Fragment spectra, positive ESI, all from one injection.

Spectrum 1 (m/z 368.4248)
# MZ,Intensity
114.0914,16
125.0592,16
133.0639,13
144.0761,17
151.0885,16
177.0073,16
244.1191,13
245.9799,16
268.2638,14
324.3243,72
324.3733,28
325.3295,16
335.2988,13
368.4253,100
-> Tentative composition C25H54N+. Much of the strong signal is not assigned to this ion. It comes off at 9.2 min.

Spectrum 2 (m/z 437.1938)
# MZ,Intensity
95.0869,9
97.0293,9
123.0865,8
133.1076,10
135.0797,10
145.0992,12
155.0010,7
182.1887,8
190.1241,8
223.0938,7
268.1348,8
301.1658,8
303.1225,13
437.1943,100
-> Tentative composition C24H30NaO6+. This scan alone may not settle the call. It comes off at 6.1 min.

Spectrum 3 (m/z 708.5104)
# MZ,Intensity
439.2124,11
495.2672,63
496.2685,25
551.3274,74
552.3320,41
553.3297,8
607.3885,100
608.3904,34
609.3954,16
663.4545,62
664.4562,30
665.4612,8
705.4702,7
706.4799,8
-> Tentative composition C49H67NNaO+. This scan alone may not settle the call. Confidence 0.77. It comes off at 10.1 min.
Fragment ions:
495.2672 C35H36NaO+
551.3274 C39H44NaO+
607.3885 C43H52NaO+
663.4545 C47H60NaO+

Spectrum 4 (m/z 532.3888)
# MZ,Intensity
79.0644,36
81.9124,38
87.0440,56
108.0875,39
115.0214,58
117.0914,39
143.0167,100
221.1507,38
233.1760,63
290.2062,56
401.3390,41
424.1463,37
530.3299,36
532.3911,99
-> Small ions: 117.0914 C6H13O2+, 87.0440 C4H7O2+. It comes off at 8.0 min.

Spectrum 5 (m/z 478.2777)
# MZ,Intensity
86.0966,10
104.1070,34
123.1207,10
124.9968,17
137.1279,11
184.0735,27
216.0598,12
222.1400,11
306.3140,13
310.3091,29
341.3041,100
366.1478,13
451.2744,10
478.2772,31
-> Tentative composition C22H36N7O5+. This spectrum alone may not be enough to confirm it. Much of the strong signal is not assigned to this ion. It comes off at 7.4 min.

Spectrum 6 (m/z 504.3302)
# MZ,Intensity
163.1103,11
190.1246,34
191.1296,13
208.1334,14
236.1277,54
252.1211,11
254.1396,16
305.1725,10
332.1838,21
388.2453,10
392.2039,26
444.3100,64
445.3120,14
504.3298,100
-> Tentative composition C27H47NNaO6+. Confidence 0.61. It comes off at 8.9 min.
Fragment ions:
163.1103 C9H16NaO+
208.1334 C12H18NO2+
236.1277 C13H18NO3+
252.1211 C11H19NNaO4+
254.1396 C13H20NO4+
305.1725 C16H26NaO4+
332.1838 C17H27NNaO4+
388.2453 C21H35NNaO4+
392.2039 C19H31NNaO6+
504.3298 C27H47NNaO6+ precursor

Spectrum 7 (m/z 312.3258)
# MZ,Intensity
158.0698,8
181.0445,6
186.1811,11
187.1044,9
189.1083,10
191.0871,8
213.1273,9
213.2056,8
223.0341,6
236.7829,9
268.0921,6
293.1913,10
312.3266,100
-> Tentative composition C20H42NO+. This scan alone may not settle the call. It comes off at 10.1 min.

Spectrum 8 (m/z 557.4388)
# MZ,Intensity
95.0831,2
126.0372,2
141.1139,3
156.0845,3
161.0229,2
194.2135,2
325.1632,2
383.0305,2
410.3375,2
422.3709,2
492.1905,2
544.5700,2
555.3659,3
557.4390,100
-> Tentative composition C30H62NaO7+. This ion alone may not settle the call. It comes off at 10.2 min.

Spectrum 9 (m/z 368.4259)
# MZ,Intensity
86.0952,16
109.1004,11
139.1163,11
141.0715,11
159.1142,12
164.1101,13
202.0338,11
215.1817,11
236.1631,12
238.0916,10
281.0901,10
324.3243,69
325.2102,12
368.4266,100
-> Tentative composition C25H54N+. This scan alone may not settle the call. Much of the strong signal is not assigned to this ion. It comes off at 9.7 min.

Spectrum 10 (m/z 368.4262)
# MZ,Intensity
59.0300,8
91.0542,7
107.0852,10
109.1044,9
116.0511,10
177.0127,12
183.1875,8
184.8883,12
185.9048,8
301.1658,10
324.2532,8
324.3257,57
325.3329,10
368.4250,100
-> Tentative composition C25H54N+. This scan alone may not settle the call. It comes off at 11.5 min.

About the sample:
Organism or sample type: Mus musculus
Instrument: maXis
Genotype: specific pathogen free
Extract: ethanol-water (9:1)
Method: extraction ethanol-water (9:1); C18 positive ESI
Health: healthy
Sex: female
Project: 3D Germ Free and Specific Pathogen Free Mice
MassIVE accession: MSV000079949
